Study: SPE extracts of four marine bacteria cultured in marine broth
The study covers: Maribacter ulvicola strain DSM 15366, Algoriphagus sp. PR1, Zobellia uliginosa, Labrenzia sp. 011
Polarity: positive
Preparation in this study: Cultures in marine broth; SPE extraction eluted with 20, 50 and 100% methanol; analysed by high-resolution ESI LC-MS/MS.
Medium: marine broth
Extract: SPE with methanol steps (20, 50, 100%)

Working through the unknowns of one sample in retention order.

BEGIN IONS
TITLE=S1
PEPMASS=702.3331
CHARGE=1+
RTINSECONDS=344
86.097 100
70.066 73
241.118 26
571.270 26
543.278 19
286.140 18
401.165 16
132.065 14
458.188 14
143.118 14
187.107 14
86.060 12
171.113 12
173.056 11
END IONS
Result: Low-mass fragments fit 173.056 C6H9N2O4+, 132.065 C5H10NO3+, 86.097 C5H12N+, 86.060 C4H8NO+, 70.066 C4H8N+. Formula: undetermined. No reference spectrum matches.

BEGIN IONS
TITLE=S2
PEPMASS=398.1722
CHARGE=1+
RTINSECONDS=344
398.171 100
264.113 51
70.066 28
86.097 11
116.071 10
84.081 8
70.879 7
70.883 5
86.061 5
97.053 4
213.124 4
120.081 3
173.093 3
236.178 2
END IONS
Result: Low-mass fragments fit 120.081 C8H10N+, 116.071 C5H10NO2+, 86.097 C5H12N+, 86.061 C4H8NO+, 84.081 C5H10N+, 70.066 C4H8N+. Ranked ion formulas (unconfirmed): C21H24N3O5+ (75% of fragment height). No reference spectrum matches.

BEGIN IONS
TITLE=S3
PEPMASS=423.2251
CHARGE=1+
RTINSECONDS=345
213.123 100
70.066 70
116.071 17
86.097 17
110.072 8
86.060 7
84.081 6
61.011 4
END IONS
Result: Low-mass fragments fit 116.071 C5H10NO2+, 86.097 C5H12N+, 86.060 C4H8NO+, 84.081 C5H10N+, 70.066 C4H8N+. Formula: undetermined. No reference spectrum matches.

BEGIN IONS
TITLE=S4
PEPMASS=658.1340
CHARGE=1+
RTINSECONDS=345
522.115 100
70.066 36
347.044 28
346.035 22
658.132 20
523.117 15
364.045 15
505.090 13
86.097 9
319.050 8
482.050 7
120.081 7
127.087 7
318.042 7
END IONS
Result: Low-mass fragments fit 127.087 C6H11N2O+, 120.081 C8H10N+, 86.097 C5H12N+, 70.066 C4H8N+. Formula: undetermined. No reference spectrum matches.

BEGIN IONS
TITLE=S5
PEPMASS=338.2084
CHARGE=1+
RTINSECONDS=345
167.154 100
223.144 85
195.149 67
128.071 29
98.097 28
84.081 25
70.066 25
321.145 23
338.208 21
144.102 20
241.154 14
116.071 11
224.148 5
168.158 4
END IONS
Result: Ion C17H28N3O4+, likely [M+H]+ of C17H27N3O4; structure open. (p = 0.85).
Peak assignments: 70.066 = C4H8N+; 84.081 = C5H10N+; 98.097 = C6H12N+; 116.071 = C5H10NO2+; 128.071 = C6H10NO2+; 144.102 = C7H14NO2+; 167.154 = C10H19N2+; 195.149 = C11H19N2O+; 223.144 = C12H19N2O2+; 241.154 = C12H21N2O3+ (C5H7NO lost); 338.208 = C17H28N3O4+ precursor

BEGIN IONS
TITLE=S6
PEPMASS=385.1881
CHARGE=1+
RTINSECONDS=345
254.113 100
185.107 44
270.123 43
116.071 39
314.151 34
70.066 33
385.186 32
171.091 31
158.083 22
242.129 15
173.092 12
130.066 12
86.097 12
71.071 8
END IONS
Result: Low-mass fragments fit 171.091 C11H11N2+, 130.066 C9H8N+, 116.071 C5H10NO2+, 86.097 C5H12N+, 70.066 C4H8N+. Formula: undetermined. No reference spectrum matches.

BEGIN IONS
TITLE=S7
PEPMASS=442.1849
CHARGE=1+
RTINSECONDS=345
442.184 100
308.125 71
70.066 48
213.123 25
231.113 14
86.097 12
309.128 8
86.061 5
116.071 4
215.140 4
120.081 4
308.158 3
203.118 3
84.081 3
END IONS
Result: Low-mass fragments fit 120.081 C8H10N+, 116.071 C5H10NO2+, 86.097 C5H12N+, 86.061 C4H8NO+, 70.066 C4H8N+. Formula: undetermined. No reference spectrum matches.

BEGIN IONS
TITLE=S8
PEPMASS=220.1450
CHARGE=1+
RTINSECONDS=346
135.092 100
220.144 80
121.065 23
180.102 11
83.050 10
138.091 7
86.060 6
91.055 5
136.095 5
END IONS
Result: Ion formula probably C12H18N3O+. (p = 0.79).
Peak assignments: 83.050 = C5H7O+; 86.060 = C4H8NO+; 91.055 = C7H7+; 121.065 = C8H9O+ (C4H9N3 lost); 135.092 = C8H11N2+ (C4H7NO lost); 138.091 = C8H12NO+ (C4H6N2 lost); 220.144 = C12H18N3O+ precursor

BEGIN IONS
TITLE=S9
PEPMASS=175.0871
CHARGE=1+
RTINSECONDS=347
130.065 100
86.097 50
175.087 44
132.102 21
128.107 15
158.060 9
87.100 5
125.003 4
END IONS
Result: [M+H]+ of C10H10N2O; best candidate, uncertain: indole-3-acetamide, NC(=O)Cc1c[nH]c2ccccc12. Class: Indoles and derivatives. (p = 0.65).
Peak assignments: 130.065 = C9H8N+ (CH3NO lost); 158.060 = C10H8NO+ (NH3 lost); 175.087 = C10H11N2O+ precursor
Structure candidates for C10H10N2O [M+H]+, most likely first: 0.65 indole-3-acetamide, NC(=O)Cc1c[nH]c2ccccc12; 0.06 N-(1H-indol-3-ylmethyl)formamide, O=CNCc1c[nH]c2ccccc12; 0.29 other

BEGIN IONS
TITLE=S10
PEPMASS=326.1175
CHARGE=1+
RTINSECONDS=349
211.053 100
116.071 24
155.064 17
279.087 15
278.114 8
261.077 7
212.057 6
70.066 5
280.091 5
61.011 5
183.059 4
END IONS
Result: Low-mass fragments fit 116.071 C5H10NO2+, 70.066 C4H8N+. Ranked ion formulas (unconfirmed): C14H20N3O4S+ (85% of fragment height). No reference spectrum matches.

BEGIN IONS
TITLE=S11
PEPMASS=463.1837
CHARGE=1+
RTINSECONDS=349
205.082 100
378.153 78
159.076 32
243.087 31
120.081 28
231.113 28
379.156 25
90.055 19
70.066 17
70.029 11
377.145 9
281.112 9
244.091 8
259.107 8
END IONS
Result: Ion formula probably C21H27N4O8+. (p = 0.64).
Peak assignments: 70.029 = C3H4NO+; 70.066 = C4H8N+; 90.055 = C3H8NO2+; 120.081 = C8H10N+; 159.076 = C6H11N2O3+; 205.082 = C7H13N2O5+; 231.113 = C13H15N2O2+; 259.107 = C14H15N2O3+; 281.112 = C13H17N2O5+; 377.145 = C17H21N4O6+ (C4H6O2 lost)
Structure candidates for C21H26N4O8 [M+H]+, most likely first: 0.08 COC(=O)CNC(=O)C(CC(=O)O)NC(=O)C(Cc1ccccc1)NC(=O)C1CCC(=O)N1 (in silico); 0.05 CC(NC(=O)C(CC(=O)O)NC(=O)C(Cc1ccccc1)NC(=O)C1CCC(=O)N1)C(=O)O (in silico); 0.87 other

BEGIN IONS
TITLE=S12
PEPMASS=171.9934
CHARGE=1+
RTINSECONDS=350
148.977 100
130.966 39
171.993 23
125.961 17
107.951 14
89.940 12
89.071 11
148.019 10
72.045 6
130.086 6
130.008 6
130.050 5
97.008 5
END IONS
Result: Reads as inorganic or metal-containing ion. (p = 0.80)

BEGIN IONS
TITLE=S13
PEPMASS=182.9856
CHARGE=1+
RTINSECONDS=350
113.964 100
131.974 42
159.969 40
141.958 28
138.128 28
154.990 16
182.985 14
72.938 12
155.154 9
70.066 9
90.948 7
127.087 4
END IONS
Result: Reads as inorganic or metal-containing ion. (p = 0.80)

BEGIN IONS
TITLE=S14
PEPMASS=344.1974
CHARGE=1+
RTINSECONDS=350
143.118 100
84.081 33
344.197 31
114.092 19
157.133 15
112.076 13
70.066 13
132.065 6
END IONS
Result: Ranked ion formulas (unconfirmed): C19H26N3O3+ (89% of fragment height). If right, neutral C19H25N3O3, [M+H]+. If C19H26N3O3+: assigned ions: 157.133 C8H17N2O+, 143.118 C7H15N2O+, 132.065 C5H10NO3+, 114.092 C6H12NO+, 112.076 C6H10NO+, 84.081 C5H10N+, 70.066 C4H8N+. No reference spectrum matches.

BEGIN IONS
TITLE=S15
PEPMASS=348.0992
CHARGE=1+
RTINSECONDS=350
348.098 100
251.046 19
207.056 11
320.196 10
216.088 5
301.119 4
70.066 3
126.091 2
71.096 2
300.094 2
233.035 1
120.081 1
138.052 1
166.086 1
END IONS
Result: Low-mass fragments fit 120.081 C8H10N+, 70.066 C4H8N+. Formula: undetermined. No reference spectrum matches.

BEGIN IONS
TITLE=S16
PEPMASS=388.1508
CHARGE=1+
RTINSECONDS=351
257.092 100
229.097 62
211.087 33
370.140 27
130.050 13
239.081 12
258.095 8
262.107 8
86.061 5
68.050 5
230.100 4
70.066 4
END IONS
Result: Ion C19H22N3O6+, likely [M+H]+ of C19H21N3O6; structure open. (p = 0.85).
Peak assignments: 68.050 = C4H6N+; 70.066 = C4H8N+; 86.061 = C4H8NO+; 130.050 = C5H8NO3+; 211.087 = C13H11N2O+; 229.097 = C13H13N2O2+; 239.081 = C14H11N2O2+; 257.092 = C14H13N2O3+; 262.107 = C14H16NO4+; 370.140 = C19H20N3O5+ (H2O lost)

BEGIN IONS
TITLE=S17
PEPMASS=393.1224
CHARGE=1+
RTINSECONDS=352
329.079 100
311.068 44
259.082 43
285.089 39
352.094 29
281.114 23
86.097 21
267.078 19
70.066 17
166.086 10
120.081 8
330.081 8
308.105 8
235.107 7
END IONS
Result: Ion formula probably C20H22KN2O4+. This ion alone may not settle the call. (p = 0.66).
Peak assignments: 70.066 = C4H8N+; 86.097 = C5H12N+; 120.081 = C8H10N+; 166.086 = C9H12NO2+; 235.107 = C12H15N2O3+; 267.078 = C15H16KO2+; 285.089 = C15H18KO3+; 308.105 = C17H19KNO2+ (C3H3NO2 lost); 311.068 = C16H16KO4+ (C4H6N2 lost); 352.094 = C18H19KNO4+ (C2H3N lost)

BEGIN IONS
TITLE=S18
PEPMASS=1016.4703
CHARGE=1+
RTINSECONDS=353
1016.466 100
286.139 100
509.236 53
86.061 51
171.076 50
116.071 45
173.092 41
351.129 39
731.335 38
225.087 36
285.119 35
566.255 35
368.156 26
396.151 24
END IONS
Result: Low-mass fragments fit 171.076 C7H11N2O3+, 116.071 C5H10NO2+, 86.061 C4H8NO+. Formula: undetermined. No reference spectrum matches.

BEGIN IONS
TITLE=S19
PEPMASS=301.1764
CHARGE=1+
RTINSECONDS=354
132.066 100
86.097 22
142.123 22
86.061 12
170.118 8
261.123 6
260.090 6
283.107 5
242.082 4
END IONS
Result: Ion C14H25N2O5+, likely [M+H]+ of C14H24N2O5; structure open. Class: Carboxylic acids and derivatives. (p = 0.87).
Peak assignments: 86.061 = C4H8NO+; 86.097 = C5H12N+; 132.066 = C5H10NO3+; 142.123 = C8H16NO+; 170.118 = C9H16NO2+

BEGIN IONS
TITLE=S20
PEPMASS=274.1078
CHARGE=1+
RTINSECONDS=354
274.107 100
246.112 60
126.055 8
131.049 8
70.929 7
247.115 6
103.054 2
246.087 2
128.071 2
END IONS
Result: Ion formula probably C15H16NO4+. (p = 0.63).
Peak assignments: 103.054 = C8H7+; 126.055 = C6H8NO2+; 128.071 = C6H10NO2+; 131.049 = C9H7O+; 246.112 = C14H16NO3+ (CO lost); 274.107 = C15H16NO4+ precursor

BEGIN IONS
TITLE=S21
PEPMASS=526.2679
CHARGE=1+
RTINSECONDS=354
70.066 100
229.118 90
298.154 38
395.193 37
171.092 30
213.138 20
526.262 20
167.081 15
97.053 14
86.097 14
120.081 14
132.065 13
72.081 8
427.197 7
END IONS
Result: Low-mass fragments fit 171.092 C11H11N2+, 132.065 C5H10NO3+, 120.081 C8H10N+, 86.097 C5H12N+, 72.081 C4H10N+, 70.066 C4H8N+. Formula: undetermined. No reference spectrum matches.

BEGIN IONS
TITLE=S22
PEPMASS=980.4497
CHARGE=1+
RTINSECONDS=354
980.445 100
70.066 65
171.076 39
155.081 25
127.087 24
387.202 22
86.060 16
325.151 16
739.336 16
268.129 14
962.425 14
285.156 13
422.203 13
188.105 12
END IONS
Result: Low-mass fragments fit 171.076 C7H11N2O3+, 127.087 C6H11N2O+, 86.060 C4H8NO+, 70.066 C4H8N+. Formula: undetermined. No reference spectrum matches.

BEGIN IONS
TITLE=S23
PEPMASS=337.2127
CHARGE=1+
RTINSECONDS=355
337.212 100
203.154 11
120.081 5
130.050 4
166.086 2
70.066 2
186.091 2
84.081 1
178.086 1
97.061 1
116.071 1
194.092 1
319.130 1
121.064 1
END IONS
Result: Ion formula probably C18H29N2O4+. This spectrum alone may not be enough to confirm it. (p = 0.62).
Peak assignments: 70.066 = C4H8N+; 84.081 = C5H10N+; 116.071 = C5H10NO2+; 120.081 = C8H10N+; 121.064 = C8H9O+; 130.050 = C5H8NO3+; 166.086 = C9H12NO2+; 178.086 = C10H12NO2+; 203.154 = C13H19N2+; 337.212 = C18H29N2O4+ precursor

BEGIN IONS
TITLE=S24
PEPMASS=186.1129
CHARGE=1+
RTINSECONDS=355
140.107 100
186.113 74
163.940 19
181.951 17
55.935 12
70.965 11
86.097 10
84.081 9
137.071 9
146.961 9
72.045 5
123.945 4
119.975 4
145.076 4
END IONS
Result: Ion C9H16NO3+, likely [M+H]+ of C9H15NO3; structure open. Class: Carboxylic acids and derivatives. (p = 0.87).
Peak assignments: 72.045 = C3H6NO+; 84.081 = C5H10N+; 86.097 = C5H12N+; 140.107 = C8H14NO+ (CH2O2 lost); 186.113 = C9H16NO3+ precursor

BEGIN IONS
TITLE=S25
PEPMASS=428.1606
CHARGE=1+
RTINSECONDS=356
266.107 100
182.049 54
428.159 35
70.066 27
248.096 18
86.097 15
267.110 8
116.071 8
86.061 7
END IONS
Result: Ion C17H26N5O6S+, likely [M+H]+ of C17H25N5O6S; structure open. (p = 0.75).
Peak assignments: 70.066 = C4H8N+; 86.061 = C4H8NO+; 86.097 = C5H12N+; 116.071 = C5H10NO2+; 182.049 = C6H8N5S+; 248.096 = C11H14N5S+; 266.107 = C11H16N5OS+; 428.159 = C17H26N5O6S+ precursor
Structure candidates for C17H25N5O6S [M+H]+, most likely first: 0.11 CSc1nc(NCC=C(C)COC2OC(CO)C(O)C(O)C2O)c2[nH]cnc2n1 (in silico); 0.89 other

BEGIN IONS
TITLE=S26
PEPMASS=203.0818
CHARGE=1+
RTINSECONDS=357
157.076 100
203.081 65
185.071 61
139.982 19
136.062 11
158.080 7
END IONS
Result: Ion C11H11N2O2+, likely [M+H]+ of C11H10N2O2; structure open. (p = 0.87).
Peak assignments: 157.076 = C10H9N2+ (CH2O2 lost); 185.071 = C11H9N2O+ (H2O lost); 203.081 = C11H11N2O2+ precursor

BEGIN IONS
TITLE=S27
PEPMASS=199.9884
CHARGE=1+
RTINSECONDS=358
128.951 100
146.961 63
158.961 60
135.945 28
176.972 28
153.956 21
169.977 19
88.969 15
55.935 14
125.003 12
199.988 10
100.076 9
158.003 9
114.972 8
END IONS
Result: Reads as inorganic or metal-containing ion. (p = 0.80)

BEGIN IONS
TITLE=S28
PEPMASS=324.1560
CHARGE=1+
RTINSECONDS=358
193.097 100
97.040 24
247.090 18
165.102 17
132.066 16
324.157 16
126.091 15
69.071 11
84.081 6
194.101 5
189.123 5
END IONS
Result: Low-mass fragments fit 132.066 C5H10NO3+, 126.091 C7H12NO+, 97.040 C4H5N2O+, 84.081 C5H10N+, 69.071 C5H9+. Ranked ion formulas (unconfirmed): C15H22N3O5+ (75% of fragment height). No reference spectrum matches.

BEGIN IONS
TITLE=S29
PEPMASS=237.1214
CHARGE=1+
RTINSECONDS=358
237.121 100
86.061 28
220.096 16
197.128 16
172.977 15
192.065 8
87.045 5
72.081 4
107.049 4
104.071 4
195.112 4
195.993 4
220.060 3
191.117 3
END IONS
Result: Losses from the precursor: NH3 to 220.096, C2H7N to 192.065. Low-mass fragments fit 104.071 C4H10NO2+, 87.045 C4H7O2+, 86.061 C4H8NO+, 72.081 C4H10N+. Formula: undetermined. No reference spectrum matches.
